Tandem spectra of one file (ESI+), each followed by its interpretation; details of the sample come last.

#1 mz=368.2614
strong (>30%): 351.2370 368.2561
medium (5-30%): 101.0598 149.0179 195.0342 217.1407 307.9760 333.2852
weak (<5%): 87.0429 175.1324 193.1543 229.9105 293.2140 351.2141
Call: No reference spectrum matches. No confident formula. Losses from the precursor: NH3 to 351.2370. Low-mass fragments fit 87.0429 C4H7O2+. RT = 518 s

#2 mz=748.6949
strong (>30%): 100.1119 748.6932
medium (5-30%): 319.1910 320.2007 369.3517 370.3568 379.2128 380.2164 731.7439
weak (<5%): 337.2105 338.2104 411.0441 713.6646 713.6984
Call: Fragments: 713.6646 C51H85O+, 369.3517 C27H45+. Tentative composition C51H90NO2+. RT = 650 s

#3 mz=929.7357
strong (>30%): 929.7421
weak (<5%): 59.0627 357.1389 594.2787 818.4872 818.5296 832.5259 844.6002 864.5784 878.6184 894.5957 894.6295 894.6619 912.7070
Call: Tentative composition C59H97N2O6+. Another ion of the same compound would help confirm this. RT = 574 s

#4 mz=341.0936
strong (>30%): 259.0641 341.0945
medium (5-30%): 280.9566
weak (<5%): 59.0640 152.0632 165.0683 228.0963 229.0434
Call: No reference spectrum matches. Formula candidates: C18H14FN2O4+, score 0.20. RT = 899 s

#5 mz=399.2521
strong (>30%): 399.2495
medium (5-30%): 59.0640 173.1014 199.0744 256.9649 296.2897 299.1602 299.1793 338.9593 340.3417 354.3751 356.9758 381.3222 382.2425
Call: Fragments: 299.1793 C16H28O3P+, 299.1602 C12H28O6P+. Tentative composition C18H40O7P+. RT = 315 s

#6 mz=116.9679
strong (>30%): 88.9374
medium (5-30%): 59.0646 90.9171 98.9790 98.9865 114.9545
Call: Likely inorganic or metal-containing ion. RT = 342 s

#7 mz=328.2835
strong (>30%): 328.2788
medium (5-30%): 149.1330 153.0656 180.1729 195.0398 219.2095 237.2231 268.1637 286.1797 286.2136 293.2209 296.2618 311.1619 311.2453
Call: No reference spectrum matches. No confident formula. RT = 93 s

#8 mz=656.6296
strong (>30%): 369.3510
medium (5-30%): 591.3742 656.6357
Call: Likely formula C44H78O2 ([M+NH4]+, ion C44H82NO2+). RT = 676 s

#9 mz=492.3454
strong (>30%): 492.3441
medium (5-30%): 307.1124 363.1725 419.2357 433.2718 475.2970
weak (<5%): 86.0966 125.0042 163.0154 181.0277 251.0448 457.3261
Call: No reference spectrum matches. No confident formula. Losses from the precursor: C3H9N to 433.2718. Low-mass fragments fit 86.0966 C5H12N+. RT = 172 s

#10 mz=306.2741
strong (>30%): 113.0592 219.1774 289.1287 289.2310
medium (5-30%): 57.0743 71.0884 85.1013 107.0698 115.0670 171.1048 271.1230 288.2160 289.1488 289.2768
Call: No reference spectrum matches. No confident formula. Low-mass fragments fit 107.0698 C4H11O3+, 85.1013 C6H13+. RT = 216 s

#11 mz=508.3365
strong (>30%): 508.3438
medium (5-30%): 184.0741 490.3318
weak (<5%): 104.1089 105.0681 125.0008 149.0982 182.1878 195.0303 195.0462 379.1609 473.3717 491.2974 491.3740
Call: Assigned ions: 490.3318 C25H49NO6P+, 184.0741 C5H15NO4P+, 125.0008 C2H6O4P+. Likely the lipid LPC 17:1 (C25H50NO7P, [M+H]+). RT = 97 s

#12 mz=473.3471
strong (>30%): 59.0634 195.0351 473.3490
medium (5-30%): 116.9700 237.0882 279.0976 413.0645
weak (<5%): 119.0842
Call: Ion formula C24H50NaO7+; adduct and structure open. Another ion of the same compound would help confirm this. RT = 112 s

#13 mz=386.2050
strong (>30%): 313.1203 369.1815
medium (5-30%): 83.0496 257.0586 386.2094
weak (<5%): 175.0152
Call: Peaks explained: 369.1815 C19H30O5P+, 313.1203 C15H22O5P+, 257.0586 C11H14O5P+, 83.0496 C5H7O+. Tentative composition C19H33NO5P+. RT = 55 s

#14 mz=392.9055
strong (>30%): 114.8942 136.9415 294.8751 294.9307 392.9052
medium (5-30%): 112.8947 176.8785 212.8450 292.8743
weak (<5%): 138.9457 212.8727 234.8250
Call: Likely inorganic or metal-containing ion. RT = 26 s

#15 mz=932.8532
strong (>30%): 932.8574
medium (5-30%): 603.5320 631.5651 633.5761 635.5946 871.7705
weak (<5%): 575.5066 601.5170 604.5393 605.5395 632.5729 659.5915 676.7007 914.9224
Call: Assigned ions: 635.5946 C41H79O4+, 603.5320 C39H71O4+. Ion formula C59H114NO6+; adduct and structure open. RT = 658 s

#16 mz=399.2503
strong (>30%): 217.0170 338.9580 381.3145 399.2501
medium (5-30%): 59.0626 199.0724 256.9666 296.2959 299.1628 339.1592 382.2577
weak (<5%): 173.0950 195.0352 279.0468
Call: Tentative composition C18H40O7P+. RT = 848 s

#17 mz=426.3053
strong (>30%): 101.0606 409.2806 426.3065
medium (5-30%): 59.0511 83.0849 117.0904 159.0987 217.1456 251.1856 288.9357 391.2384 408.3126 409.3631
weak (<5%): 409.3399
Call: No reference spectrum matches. Formula candidates: C20H44NO8+, score 0.61. The first would be C20H40O8 as [M+NH4]+. If C20H44NO8+: fragments: 409.2806 C20H41O8+, 117.0904 C6H13O2+, 101.0606 C5H9O2+. Losses from the precursor: NH3 to 409.2806. RT = 307 s

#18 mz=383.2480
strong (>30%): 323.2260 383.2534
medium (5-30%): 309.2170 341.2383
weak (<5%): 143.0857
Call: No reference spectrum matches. No confident formula. Losses from the precursor: C2H2O to 341.2383, C2H4O2 to 323.2260. RT = 199 s

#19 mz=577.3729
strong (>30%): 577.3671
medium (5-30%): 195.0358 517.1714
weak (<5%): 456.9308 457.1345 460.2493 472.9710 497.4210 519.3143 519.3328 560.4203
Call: Tentative composition C28H58KO9+. Another ion of the same compound would help confirm this. RT = 105 s

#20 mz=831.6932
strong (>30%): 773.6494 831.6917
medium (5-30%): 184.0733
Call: Fragment formulas: 773.6494 C44H90N2O6P+, 184.0733 C5H15NO4P+. Tentative composition C47H96N2O7P+. RT = 455 s

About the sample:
Species: Homo sapiens
Run details: treatment: before aromatase inhibitor therapy; clinical group: no significant arthralgia, stayed on therapy; material: serum; time: baseline; method: positive mode
Dataset: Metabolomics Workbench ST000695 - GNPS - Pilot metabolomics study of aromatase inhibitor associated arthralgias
